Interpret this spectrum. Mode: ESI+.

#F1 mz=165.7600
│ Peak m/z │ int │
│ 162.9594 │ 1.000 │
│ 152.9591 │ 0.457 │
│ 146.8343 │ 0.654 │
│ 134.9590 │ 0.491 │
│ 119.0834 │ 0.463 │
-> Reads as inorganic or metal-containing ion. (p = 0.65). It comes off at 208 s.

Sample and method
Species: Fungi
Acquired on: amaZon X
Preparation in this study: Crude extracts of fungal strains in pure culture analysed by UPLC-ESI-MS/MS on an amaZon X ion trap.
Method: UPLC-ESI-MS/MS, amaZon X
Setting: root endosphere isolate
Material: crude extract of pure fungal culture
Title: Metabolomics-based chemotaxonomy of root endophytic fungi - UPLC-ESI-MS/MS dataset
